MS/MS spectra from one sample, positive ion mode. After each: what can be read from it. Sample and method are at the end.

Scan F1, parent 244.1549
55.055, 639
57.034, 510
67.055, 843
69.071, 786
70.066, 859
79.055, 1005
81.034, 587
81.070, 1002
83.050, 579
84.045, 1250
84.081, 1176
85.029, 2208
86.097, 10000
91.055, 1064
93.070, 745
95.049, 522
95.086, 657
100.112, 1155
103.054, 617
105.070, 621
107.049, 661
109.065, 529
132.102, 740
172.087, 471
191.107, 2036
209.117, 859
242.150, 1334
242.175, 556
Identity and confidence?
Low-mass fragments fit 109.065 C7H9O+, 100.112 C6H14N+, 95.086 C7H11+, 95.049 C6H7O+, 93.070 C7H9+, 86.097 C5H12N+, 85.029 C4H5O2+, 84.081 C5H10N+, 84.045 C4H6NO+, 83.050 C5H7O+, 81.070 C6H9+, 81.034 C5H5O+, 79.055 C6H7+, 70.066 C4H8N+, 69.071 C5H9+, 67.055 C5H7+, 57.034 C3H5O+, 55.055 C4H7+. Formula candidates: C12H22NO4+ (91% of fragment height). Retention 2.2 min.

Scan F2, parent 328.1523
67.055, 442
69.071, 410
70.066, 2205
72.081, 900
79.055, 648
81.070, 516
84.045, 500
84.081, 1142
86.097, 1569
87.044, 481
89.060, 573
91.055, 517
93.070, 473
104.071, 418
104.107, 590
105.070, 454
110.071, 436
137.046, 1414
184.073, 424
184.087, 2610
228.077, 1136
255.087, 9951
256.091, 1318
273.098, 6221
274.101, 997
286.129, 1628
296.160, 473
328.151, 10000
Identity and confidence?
Low-mass fragments fit 104.107 C5H14NO+, 91.055 C7H7+, 89.060 C4H9O2+, 86.097 C5H12N+, 84.081 C5H10N+, 84.045 C4H6NO+, 81.070 C6H9+, 79.055 C6H7+, 72.081 C4H10N+, 70.066 C4H8N+. Retention 2.2 min.

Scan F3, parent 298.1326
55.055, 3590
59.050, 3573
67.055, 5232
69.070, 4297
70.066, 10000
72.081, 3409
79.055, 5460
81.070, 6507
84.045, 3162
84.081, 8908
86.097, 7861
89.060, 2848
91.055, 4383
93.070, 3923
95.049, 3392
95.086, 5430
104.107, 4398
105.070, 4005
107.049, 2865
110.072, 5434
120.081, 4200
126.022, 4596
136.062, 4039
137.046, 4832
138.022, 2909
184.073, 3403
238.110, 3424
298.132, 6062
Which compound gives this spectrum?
Low-mass fragments fit 120.081 C8H10N+, 110.072 C5H8N3+, 107.049 C7H7O+, 105.070 C8H9+, 104.107 C5H14NO+, 95.086 C7H11+, 95.049 C6H7O+, 93.070 C7H9+, 91.055 C7H7+, 89.060 C4H9O2+, 86.097 C5H12N+, 84.081 C5H10N+, 84.045 C4H6NO+, 81.070 C6H9+, 79.055 C6H7+, 72.081 C4H10N+, 70.066 C4H8N+, 69.070 C5H9+, 67.055 C5H7+, 59.050 C3H7O+, 55.055 C4H7+. Formula candidates: C12H20N5O2S+ (96% of fragment height). Retention 2.2 min.

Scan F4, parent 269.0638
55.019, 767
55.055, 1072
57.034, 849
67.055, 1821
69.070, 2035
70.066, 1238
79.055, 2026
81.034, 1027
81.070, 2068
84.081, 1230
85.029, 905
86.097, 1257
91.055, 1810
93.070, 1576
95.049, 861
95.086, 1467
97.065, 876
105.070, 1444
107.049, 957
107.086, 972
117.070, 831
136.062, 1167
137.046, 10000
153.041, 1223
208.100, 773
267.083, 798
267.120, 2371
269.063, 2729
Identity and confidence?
Low-mass fragments fit 117.070 C9H9+, 107.049 C7H7O+, 105.070 C8H9+, 97.065 C6H9O+, 95.049 C6H7O+, 91.055 C7H7+, 85.029 C4H5O2+, 81.070 C6H9+, 81.034 C5H5O+, 79.055 C6H7+, 69.070 C5H9+, 67.055 C5H7+, 57.034 C3H5O+, 55.055 C4H7+, 55.019 C3H3O+. Retention 2.2 min.

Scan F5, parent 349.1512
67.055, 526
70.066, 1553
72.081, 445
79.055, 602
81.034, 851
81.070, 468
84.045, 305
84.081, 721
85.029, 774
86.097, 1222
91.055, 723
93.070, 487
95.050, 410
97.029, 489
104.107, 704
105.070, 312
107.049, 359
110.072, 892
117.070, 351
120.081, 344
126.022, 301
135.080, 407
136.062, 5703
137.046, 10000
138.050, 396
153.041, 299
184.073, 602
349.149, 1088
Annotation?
Low-mass fragments fit 110.072 C5H8N3+, 104.107 C5H14NO+, 91.055 C7H7+, 86.097 C5H12N+, 85.029 C4H5O2+, 84.081 C5H10N+, 81.034 C5H5O+, 79.055 C6H7+, 70.066 C4H8N+, 67.055 C5H7+. Retention 2.2 min.

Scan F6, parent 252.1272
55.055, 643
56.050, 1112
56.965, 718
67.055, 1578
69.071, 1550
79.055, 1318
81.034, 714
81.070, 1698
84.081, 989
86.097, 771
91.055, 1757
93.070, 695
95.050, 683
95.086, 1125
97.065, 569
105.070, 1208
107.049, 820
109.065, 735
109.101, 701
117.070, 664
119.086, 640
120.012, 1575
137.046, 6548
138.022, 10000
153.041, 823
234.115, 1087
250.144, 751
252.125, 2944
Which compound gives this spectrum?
Low-mass fragments fit 119.086 C9H11+, 117.070 C9H9+, 109.101 C8H13+, 105.070 C8H9+, 95.086 C7H11+, 93.070 C7H9+, 91.055 C7H7+, 86.097 C5H12N+, 84.081 C5H10N+, 81.070 C6H9+, 79.055 C6H7+, 69.071 C5H9+, 67.055 C5H7+, 56.050 C3H6N+, 55.055 C4H7+. Retention 2.2 min.

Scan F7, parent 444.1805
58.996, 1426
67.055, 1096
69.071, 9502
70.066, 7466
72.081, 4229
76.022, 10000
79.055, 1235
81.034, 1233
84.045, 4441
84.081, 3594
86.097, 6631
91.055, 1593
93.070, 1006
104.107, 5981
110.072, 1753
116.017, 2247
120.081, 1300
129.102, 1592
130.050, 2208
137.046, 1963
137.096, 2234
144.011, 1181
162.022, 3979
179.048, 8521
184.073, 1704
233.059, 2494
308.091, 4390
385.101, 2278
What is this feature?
C19H30N3O7S+; most likely C19H29N3O7S as [M+H]+. No structure assigned. (p = 0.82). Retention 2.2 min.
Fragment ions: 58.996 C2H3S+; 67.055 C5H7+; 69.071 C5H9+; 70.066 C4H8N+; 72.081 C4H10N+; 76.022 C2H6NS+; 79.055 C6H7+; 81.034 C5H5O+; 84.045 C4H6NO+; 84.081 C5H10N+; 86.097 C5H12N+; 91.055 C7H7+; 93.070 C7H9+; 104.107 C5H14NO+; 110.072 C5H8N3+; 116.017 C4H6NOS+; 120.081 C8H10N+; 129.102 C6H13N2O+; 130.050 C5H8NO3+; 137.096 C9H13O+; 144.011 C5H6NO2S+; 162.022 C5H8NO3S+; 179.048 C5H11N2O3S+
Candidates for C19H29N3O7S [M+H]+, with the chance of each: CCCCC=CC=CC(=O)NC(CCC(=O)NC(CS)C(=O)NCC(=O)O)C(=O)O (in silico) 0.20; something else 0.80

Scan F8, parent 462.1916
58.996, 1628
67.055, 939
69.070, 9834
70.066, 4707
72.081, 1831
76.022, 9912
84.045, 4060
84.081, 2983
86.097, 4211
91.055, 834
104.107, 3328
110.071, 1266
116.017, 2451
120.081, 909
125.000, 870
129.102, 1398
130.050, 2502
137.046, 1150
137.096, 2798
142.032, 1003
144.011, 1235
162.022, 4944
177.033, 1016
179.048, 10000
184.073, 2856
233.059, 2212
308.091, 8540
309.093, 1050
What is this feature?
Low-mass fragments fit 130.050 C5H8NO3+, 120.081 C8H10N+, 110.071 C5H8N3+, 104.107 C5H14NO+, 91.055 C7H7+, 86.097 C5H12N+, 84.081 C5H10N+, 84.045 C4H6NO+, 72.081 C4H10N+, 70.066 C4H8N+, 69.070 C5H9+, 67.055 C5H7+. Formula candidates: C19H32N3O8S+ (100% of fragment height). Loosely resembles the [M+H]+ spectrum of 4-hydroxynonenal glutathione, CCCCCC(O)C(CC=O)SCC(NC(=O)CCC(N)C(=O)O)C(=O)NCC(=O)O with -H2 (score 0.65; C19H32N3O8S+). Retention 2.2 min.

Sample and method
Species: Mus musculus
Instrument: Q Exactive
Latitude and longitude as deposited: 35.19 N, 97.44 W
Material: heart slices
Extract: aqueous only, no organic extraction
Method: C8 column, positive mode, Q Exactive
Title: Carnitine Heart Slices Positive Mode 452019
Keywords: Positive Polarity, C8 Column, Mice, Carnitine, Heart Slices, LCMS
